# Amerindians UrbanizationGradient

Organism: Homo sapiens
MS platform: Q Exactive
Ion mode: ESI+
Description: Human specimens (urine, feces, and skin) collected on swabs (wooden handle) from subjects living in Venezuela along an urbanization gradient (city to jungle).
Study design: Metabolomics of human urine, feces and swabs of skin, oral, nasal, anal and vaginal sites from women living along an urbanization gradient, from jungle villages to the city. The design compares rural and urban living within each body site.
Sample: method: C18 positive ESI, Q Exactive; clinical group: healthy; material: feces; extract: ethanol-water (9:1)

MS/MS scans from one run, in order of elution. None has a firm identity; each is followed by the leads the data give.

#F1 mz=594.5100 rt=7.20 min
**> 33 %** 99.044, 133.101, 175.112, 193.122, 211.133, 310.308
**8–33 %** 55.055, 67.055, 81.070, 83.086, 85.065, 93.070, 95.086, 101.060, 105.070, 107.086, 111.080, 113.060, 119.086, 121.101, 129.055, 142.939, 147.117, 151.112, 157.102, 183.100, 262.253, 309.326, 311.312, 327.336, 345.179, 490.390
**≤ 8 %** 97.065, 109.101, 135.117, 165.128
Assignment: Ion formula probably C36H68NO5+. This scan alone may not settle the call.
Peak assignments: 262.253: C18H32N+; 211.133: C12H19O3+; 193.122: C12H17O2+; 175.112: C12H15O+; 165.128: C11H17O+; 157.102: C12H13+; 151.112: C10H15O+; 147.117: C11H15+; 135.117: C10H15+; 129.055: C6H9O3+; 119.086: C9H11+; 113.060: C6H9O2+; 111.080: C7H11O+; 109.101: C8H13+; 107.086: C8H11+; 105.070: C8H9+; 101.060: C5H9O2+; 99.044: C5H7O2+; 97.065: C6H9O+; 95.086: C7H11+; 93.070: C7H9+; 85.065: C5H9O+; 83.086: C6H11+; 81.070: C6H9+; 67.055: C5H7+; 55.055: C4H7+

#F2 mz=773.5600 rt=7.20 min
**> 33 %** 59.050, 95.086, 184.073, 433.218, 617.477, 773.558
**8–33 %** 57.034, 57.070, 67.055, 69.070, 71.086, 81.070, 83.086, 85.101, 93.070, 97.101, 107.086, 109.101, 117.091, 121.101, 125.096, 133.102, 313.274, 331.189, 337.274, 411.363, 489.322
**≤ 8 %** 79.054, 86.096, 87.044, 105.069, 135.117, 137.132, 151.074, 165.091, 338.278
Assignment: By mass alone: 137.132 C10H17+, 135.117 C10H15+, 117.091 C6H13O2+, 109.101 C8H13+, 107.086 C8H11+, 105.069 C8H9+, 97.101 C7H13+, 95.086 C7H11+, 93.070 C7H9+, 87.044 C4H7O2+, 86.096 C5H12N+, 85.101 C6H13+, 83.086 C6H11+, 81.070 C6H9+, 79.054 C6H7+, 71.086 C5H11+, 69.070 C5H9+, 67.055 C5H7+, 59.050 C3H7O+, 57.070 C4H9+, 57.034 C3H5O+. Formula: undetermined. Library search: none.

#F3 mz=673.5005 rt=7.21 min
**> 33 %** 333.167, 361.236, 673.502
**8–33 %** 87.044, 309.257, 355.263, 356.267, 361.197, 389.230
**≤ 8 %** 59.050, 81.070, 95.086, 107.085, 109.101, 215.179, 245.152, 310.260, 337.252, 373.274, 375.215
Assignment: By mass alone: 95.086 C7H11+, 87.044 C4H7O2+, 81.070 C6H9+, 59.050 C3H7O+. Formula: undetermined. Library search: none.

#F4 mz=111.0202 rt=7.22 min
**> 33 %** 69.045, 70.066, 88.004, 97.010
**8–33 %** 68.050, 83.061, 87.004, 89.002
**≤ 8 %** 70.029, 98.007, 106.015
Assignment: Formula: undetermined. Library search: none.

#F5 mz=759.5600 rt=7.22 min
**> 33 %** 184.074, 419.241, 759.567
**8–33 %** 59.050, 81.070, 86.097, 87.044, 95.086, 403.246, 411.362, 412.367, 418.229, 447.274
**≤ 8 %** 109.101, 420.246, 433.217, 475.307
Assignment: Ion formula probably C41H80N2O8P+. Another ion of the same compound would help confirm this.
Peak assignments: 759.567: C41H80N2O8P+ precursor; 411.362: C29H47O+; 184.074: C5H15NO4P+; 109.101: C8H13+; 95.086: C7H11+; 87.044: C4H7O2+; 86.097: C5H12N+; 81.070: C6H9+; 59.050: C3H7O+

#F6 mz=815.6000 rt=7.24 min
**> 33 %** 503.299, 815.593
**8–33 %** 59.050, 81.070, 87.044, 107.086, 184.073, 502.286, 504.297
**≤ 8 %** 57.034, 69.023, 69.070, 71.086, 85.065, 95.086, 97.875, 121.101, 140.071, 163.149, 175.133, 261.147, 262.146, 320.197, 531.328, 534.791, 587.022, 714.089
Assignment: By mass alone: 140.071 C7H10NO2+, 107.086 C8H11+, 95.086 C7H11+, 87.044 C4H7O2+, 81.070 C6H9+, 69.070 C5H9+, 59.050 C3H7O+, 57.034 C3H5O+. Formula: undetermined. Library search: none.

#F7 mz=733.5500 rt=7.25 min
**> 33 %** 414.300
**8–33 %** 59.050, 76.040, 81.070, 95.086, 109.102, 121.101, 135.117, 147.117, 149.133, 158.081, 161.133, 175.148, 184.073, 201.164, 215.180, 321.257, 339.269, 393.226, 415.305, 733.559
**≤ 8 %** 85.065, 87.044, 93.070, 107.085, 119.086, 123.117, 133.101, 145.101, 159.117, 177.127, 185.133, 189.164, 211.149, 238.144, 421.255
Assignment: Ion formula probably C39H78N2O8P+. This scan alone may not settle the call.
Peak assignments: 339.269: C24H35O+; 321.257: C24H33+; 238.144: C13H20NO3+; 215.180: C16H23+; 211.149: C16H19+; 201.164: C15H21+; 189.164: C14H21+; 185.133: C14H17+; 184.073: C5H15NO4P+; 177.127: C12H17O+; 175.148: C13H19+; 161.133: C12H17+; 159.117: C12H15+; 158.081: C7H12NO3+; 149.133: C11H17+; 147.117: C11H15+; 145.101: C11H13+; 135.117: C10H15+; 123.117: C9H15+; 119.086: C9H11+; 109.102: C8H13+; 107.085: C8H11+; 95.086: C7H11+; 93.070: C7H9+; 87.044: C4H7O2+; 85.065: C5H9O+; 81.070: C6H9+; 76.040: C2H6NO2+; 59.050: C3H7O+

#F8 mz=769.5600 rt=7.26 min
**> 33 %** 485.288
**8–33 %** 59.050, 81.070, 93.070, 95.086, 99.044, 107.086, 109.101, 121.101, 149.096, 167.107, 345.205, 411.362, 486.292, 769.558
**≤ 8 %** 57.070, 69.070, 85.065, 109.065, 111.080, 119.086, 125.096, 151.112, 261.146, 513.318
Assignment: By mass alone: 167.107 C10H15O2+, 149.096 C10H13O+, 109.101 C8H13+, 109.065 C7H9O+, 107.086 C8H11+, 99.044 C5H7O2+, 95.086 C7H11+, 93.070 C7H9+, 81.070 C6H9+, 59.050 C3H7O+. Formula: undetermined. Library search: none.

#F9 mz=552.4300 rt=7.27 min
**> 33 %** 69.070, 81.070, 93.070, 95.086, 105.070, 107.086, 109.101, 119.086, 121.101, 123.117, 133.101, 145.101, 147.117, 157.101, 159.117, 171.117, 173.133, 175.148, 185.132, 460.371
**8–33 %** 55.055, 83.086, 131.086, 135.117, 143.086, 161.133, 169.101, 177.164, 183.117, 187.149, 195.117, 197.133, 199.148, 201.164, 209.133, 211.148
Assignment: By mass alone: 173.133 C13H17+, 171.117 C13H15+, 169.101 C13H13+, 161.133 C12H17+, 159.117 C12H15+, 157.101 C12H13+, 147.117 C11H15+, 145.101 C11H13+, 143.086 C11H11+, 135.117 C10H15+, 131.086 C10H11+, 123.117 C9H15+, 119.086 C9H11+, 109.101 C8H13+, 107.086 C8H11+, 105.070 C8H9+, 95.086 C7H11+, 93.070 C7H9+, 83.086 C6H11+, 81.070 C6H9+, 69.070 C5H9+, 55.055 C4H7+. Formula: undetermined. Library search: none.

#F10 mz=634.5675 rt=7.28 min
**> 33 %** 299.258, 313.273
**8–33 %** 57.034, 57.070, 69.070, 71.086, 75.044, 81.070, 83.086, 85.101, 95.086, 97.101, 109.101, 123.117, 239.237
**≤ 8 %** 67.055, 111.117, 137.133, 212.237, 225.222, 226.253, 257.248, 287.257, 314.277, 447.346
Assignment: By mass alone: 137.133 C10H17+, 123.117 C9H15+, 111.117 C8H15+, 109.101 C8H13+, 97.101 C7H13+, 95.086 C7H11+, 85.101 C6H13+, 83.086 C6H11+, 81.070 C6H9+, 75.044 C3H7O2+, 71.086 C5H11+, 69.070 C5H9+, 67.055 C5H7+, 57.070 C4H9+, 57.034 C3H5O+. Formula: undetermined. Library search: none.

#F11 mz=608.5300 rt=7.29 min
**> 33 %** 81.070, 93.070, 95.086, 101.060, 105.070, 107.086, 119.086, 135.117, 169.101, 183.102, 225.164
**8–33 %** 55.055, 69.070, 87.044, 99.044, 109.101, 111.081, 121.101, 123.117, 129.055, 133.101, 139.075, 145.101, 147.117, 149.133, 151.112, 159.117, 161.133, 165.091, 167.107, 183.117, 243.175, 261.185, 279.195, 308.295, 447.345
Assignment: By mass alone: 169.101 C13H13+, 161.133 C12H17+, 159.117 C12H15+, 151.112 C10H15O+, 149.133 C11H17+, 147.117 C11H15+, 145.101 C11H13+, 135.117 C10H15+, 129.055 C6H9O3+, 123.117 C9H15+, 119.086 C9H11+, 111.081 C7H11O+, 109.101 C8H13+, 107.086 C8H11+, 105.070 C8H9+, 101.060 C5H9O2+, 95.086 C7H11+, 93.070 C7H9+, 87.044 C4H7O2+, 81.070 C6H9+, 69.070 C5H9+, 55.055 C4H7+. Formula: undetermined. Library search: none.

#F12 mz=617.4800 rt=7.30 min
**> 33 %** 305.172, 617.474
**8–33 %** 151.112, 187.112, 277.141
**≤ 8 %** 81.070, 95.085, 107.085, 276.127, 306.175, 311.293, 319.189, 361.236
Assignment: By mass alone: 151.112 C10H15O+, 107.085 C8H11+, 95.085 C7H11+, 81.070 C6H9+. Formula: undetermined. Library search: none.

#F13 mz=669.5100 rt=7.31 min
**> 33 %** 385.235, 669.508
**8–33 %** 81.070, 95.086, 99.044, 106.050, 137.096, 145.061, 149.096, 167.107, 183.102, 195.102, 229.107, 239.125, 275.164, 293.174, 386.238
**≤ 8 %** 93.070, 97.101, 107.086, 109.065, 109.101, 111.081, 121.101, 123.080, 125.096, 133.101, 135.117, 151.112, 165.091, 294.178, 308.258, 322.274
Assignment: By mass alone: 151.112 C10H15O+, 149.096 C10H13O+, 145.061 C5H9N2O3+, 137.096 C9H13O+, 111.081 C7H11O+, 109.101 C8H13+, 107.086 C8H11+, 106.050 C3H8NO3+, 99.044 C5H7O2+, 97.101 C7H13+, 95.086 C7H11+, 93.070 C7H9+, 81.070 C6H9+. Formula: undetermined. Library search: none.

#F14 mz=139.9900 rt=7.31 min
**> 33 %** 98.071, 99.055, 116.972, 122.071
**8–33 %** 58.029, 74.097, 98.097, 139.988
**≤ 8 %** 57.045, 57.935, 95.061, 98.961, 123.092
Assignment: Formula: undetermined. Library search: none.

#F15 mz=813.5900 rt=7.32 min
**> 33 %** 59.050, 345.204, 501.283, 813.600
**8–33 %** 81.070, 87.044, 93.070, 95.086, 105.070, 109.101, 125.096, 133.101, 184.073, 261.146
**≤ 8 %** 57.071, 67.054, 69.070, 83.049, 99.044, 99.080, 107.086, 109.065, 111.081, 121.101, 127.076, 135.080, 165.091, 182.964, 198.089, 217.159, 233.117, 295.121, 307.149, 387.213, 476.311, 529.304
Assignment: By mass alone: 127.076 C7H11O2+, 111.081 C7H11O+, 109.101 C8H13+, 109.065 C7H9O+, 107.086 C8H11+, 105.070 C8H9+, 99.080 C6H11O+, 95.086 C7H11+, 93.070 C7H9+, 87.044 C4H7O2+, 81.070 C6H9+, 69.070 C5H9+, 67.054 C5H7+, 59.050 C3H7O+, 57.071 C4H9+. Formula: undetermined. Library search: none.

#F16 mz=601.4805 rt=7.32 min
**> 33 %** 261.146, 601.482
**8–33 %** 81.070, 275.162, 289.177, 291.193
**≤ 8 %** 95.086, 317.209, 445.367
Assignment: Ion formula probably C36H66NaO5+. Another ion of the same compound would help confirm this.
Peak assignments: 601.482: C36H66NaO5+ precursor; 317.209: C18H30NaO3+; 291.193: C16H28NaO3+; 289.177: C16H26NaO3+; 275.162: C15H24NaO3+; 261.146: C14H22NaO3+; 95.086: C7H11+; 81.070: C6H9+
